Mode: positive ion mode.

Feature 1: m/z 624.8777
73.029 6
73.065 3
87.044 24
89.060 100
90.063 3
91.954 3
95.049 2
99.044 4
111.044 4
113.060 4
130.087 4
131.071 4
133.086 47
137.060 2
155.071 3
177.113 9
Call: Small ions: 89.060 C4H9O2+, 87.044 C4H7O2+, 73.029 C3H5O2+. It comes off at 1.2 min. Energy setting: 27.5.

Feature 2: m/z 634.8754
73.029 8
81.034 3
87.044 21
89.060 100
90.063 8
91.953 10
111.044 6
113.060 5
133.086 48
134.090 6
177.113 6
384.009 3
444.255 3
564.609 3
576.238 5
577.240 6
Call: Small ions: 89.060 C4H9O2+, 87.044 C4H7O2+, 73.029 C3H5O2+. It comes off at 1.2 min. Energy setting: 27.5.

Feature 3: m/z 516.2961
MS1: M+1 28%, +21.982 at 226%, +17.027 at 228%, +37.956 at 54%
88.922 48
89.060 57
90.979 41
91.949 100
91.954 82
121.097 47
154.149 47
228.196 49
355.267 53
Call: Tentative composition C26H46NO7S+. This ion alone may not settle the call. It comes off at 1.5 min. Energy setting: 27.5.

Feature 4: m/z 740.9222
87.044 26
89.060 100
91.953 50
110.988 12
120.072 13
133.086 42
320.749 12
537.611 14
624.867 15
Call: Small ions: 89.060 C4H9O2+, 87.044 C4H7O2+. It comes off at 1.5 min. Energy setting: 27.5.

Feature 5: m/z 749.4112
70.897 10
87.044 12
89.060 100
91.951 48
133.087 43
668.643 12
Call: Small ions: 89.060 C4H9O2+, 87.044 C4H7O2+. It comes off at 1.5 min. Energy setting: 27.5.

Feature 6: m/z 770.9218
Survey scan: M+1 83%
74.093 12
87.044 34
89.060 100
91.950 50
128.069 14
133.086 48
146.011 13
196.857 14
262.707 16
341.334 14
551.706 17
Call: Small ions: 89.060 C4H9O2+, 87.044 C4H7O2+. It comes off at 1.5 min. Energy setting: 27.5.

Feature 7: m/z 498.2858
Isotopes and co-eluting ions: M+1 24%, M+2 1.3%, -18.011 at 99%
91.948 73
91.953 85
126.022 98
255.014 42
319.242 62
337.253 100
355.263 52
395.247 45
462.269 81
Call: Tentative composition C26H44NO6S+. Likely class: Steroids and steroid derivatives. It comes off at 1.5 min. Energy setting: 27.5.
Annotated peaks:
  462.269 = C26H40NO4S+ (2 H2O lost)
  355.263 = C24H35O2+
  337.253 = C24H33O+
  319.242 = C24H31+
  126.022 = C2H8NO3S+

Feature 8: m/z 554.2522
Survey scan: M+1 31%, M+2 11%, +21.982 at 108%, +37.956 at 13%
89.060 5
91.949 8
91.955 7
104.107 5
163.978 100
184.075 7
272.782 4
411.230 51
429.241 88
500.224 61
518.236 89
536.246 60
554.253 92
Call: Neutral losses: H2O to 536.246, 2 H2O to 518.236, 3 H2O to 500.224. Small ions: 104.107 C5H14NO+, 89.060 C4H9O2+. It comes off at 1.5 min. Energy setting: 27.5.

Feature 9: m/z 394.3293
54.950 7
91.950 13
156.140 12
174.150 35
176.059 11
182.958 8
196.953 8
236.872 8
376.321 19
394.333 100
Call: Tentative composition C24H44NO3+. A better scan would help confirm this. It comes off at 2.4 min. Energy setting: 27.5.
Annotated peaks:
  394.333 = C24H44NO3+ precursor
  376.321 = C24H42NO2+ (H2O lost)
  174.150 = C9H20NO2+
  156.140 = C9H18NO+

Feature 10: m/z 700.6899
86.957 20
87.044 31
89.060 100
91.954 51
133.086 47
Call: Small ions: 89.060 C4H9O2+, 87.044 C4H7O2+. The spectrum may be mixed. It comes off at 2.4 min. Energy setting: 27.5.

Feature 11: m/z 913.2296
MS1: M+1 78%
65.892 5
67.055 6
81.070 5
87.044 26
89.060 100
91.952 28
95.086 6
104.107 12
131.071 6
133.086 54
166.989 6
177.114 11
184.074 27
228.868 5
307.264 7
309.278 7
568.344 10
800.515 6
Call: Small ions: 104.107 C5H14NO+, 95.086 C7H11+, 89.060 C4H9O2+, 87.044 C4H7O2+, 81.070 C6H9+, 67.055 C5H7+. It comes off at 2.5 min. Energy setting: 27.5.

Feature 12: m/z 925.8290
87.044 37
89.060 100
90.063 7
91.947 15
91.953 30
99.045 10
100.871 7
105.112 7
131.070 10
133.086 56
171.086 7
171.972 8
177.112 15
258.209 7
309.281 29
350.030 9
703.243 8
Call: Small ions: 89.060 C4H9O2+, 87.044 C4H7O2+. It comes off at 2.5 min. Energy setting: 27.5.

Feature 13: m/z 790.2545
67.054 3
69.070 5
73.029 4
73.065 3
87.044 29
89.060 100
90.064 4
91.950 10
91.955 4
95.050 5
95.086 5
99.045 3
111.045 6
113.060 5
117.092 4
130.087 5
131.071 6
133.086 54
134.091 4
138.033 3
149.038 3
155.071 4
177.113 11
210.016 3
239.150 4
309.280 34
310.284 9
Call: Small ions: 89.060 C4H9O2+, 87.044 C4H7O2+. The spectrum may be mixed. It comes off at 2.9 min. Energy setting: 27.5.

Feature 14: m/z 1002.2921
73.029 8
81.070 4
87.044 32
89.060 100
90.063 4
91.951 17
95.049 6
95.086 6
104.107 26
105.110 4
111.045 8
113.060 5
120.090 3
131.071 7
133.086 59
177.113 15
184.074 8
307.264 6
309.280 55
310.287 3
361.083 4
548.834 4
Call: Small ions: 104.107 C5H14NO+, 95.086 C7H11+, 89.060 C4H9O2+, 87.044 C4H7O2+, 73.029 C3H5O2+. The spectrum may be mixed. It comes off at 3.0 min. Energy setting: 27.5.

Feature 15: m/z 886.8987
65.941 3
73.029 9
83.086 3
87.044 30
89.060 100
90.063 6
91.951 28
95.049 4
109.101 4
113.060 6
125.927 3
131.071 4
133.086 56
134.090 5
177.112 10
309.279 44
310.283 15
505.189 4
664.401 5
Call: Small ions: 89.060 C4H9O2+, 87.044 C4H7O2+, 73.029 C3H5O2+. The spectrum may be mixed. It comes off at 3.1 min. Energy setting: 27.5.

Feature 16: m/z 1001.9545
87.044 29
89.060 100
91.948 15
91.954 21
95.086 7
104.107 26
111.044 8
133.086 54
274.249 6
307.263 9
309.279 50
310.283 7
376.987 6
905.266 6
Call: Small ions: 104.107 C5H14NO+, 95.086 C7H11+, 89.060 C4H9O2+, 87.044 C4H7O2+. It comes off at 3.1 min. Energy setting: 27.5.

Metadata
Species: Mus musculus
MS platform: Thermo Q Exactive Orbitrap
Treatment: dimethyl fumarate
Medium: high-fat diet
Material: blood plasma
Sample metadata: diet: HFD; chromatography: Reversed phase; Thermo Acclaim C30 (150 x 2.1mm,3um)
Project: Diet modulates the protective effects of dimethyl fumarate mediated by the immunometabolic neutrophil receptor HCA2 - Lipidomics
